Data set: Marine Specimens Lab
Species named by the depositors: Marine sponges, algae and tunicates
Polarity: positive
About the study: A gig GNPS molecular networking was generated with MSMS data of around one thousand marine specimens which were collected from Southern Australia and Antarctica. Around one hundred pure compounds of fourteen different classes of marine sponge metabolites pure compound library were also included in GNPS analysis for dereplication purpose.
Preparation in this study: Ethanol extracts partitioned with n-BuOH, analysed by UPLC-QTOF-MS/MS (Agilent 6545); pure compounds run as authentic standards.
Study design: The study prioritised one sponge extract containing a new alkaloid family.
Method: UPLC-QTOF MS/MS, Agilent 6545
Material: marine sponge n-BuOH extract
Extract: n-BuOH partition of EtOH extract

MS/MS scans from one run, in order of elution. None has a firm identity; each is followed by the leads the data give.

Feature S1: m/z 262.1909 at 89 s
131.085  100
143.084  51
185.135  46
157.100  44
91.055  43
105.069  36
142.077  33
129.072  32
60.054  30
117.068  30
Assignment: Small ions: 131.085 C10H11+, 91.055 C7H7+. Commonly read as 91.055 (benzyl or tropylium), though other structures fit. No formula scored well. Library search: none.

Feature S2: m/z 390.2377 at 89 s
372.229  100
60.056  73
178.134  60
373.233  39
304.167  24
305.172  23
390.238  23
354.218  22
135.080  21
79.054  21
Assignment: Neutral losses: H2O to 372.229, 2 H2O to 354.218. Formula candidates: C21H32N3O4+, score 0.65. Top candidate: [M+H]+ of C21H31N3O4. Under C21H32N3O4+: fragments: 372.229 C21H30N3O3+, 354.218 C21H28N3O2+, 305.172 C18H25O4+, 178.134 C10H16N3+, 135.080 C9H11O+, 79.054 C6H7+. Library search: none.

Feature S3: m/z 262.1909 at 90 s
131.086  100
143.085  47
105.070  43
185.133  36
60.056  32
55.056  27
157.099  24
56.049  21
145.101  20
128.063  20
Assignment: Small ions: 145.101 C11H13+, 131.086 C10H11+, 105.070 C8H9+, 56.049 C3H6N+, 55.056 C4H7+. Formula candidates: C15H24N3O+, score 0.43. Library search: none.

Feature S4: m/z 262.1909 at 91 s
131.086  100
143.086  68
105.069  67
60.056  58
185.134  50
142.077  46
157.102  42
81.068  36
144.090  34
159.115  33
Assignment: Small ions: 143.086 C11H11+, 131.086 C10H11+. Formula candidates: C15H24N3O+, score 0.24. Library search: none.

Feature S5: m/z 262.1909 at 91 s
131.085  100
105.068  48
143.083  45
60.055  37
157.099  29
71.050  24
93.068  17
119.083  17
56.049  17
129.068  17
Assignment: Small ions: 56.049 C3H6N+. No formula scored well. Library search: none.

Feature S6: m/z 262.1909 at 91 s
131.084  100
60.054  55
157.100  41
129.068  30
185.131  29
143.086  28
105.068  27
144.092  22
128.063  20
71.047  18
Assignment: Small ions: 143.086 C11H11+. No formula scored well. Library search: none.

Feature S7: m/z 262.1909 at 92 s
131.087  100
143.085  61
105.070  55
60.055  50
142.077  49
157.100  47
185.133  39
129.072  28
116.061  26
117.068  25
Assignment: Small ions: 143.085 C11H11+, 105.070 C8H9+. No formula scored well. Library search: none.

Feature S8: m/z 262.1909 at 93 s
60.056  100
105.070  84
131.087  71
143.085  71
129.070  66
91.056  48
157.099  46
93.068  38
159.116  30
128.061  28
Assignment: Small ions: 129.070 C10H9+, 105.070 C8H9+. No formula scored well. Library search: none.

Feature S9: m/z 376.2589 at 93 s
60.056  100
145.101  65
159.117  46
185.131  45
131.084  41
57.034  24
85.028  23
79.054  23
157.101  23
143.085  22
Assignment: Small ions: 159.117 C12H15+, 145.101 C11H13+, 143.085 C11H11+, 79.054 C6H7+, 57.034 C3H5O+. Formula candidates: C21H34N3O3+, score 0.45. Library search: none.

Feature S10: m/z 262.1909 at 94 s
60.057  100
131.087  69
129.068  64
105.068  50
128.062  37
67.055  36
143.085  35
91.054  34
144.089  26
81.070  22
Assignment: Small ions: 143.085 C11H11+, 91.054 C7H7+, 81.070 C6H9+, 67.055 C5H7+. Commonly read as 91.054 (benzyl or tropylium), though other structures fit. No formula scored well. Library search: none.

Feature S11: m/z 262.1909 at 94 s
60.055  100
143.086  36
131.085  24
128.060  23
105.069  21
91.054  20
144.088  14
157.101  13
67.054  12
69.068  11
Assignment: Small ions: 157.101 C12H13+, 143.086 C11H11+, 69.068 C5H9+. Formula candidates: C15H24N3O+, score 0.26. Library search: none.

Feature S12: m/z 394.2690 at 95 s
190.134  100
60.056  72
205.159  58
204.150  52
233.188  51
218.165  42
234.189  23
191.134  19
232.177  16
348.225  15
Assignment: Formula candidates: C21H36N3O4+, score 0.26. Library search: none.

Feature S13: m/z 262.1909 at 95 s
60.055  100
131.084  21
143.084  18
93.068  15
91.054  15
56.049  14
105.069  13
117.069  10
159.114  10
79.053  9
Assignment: Small ions: 91.054 C7H7+, 56.049 C3H6N+. Formula candidates: C15H24N3O+, score 0.34. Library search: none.

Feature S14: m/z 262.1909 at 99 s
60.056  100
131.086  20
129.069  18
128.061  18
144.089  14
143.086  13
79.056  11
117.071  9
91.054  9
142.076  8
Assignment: Small ions: 143.086 C11H11+, 131.086 C10H11+, 117.071 C9H9+. Formula candidates: C15H24N3O+, score 0.21. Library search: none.

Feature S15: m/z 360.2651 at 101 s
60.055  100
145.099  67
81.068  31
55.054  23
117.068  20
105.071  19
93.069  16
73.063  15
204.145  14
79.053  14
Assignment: Small ions: 105.071 C8H9+, 55.054 C4H7+. No formula scored well. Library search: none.
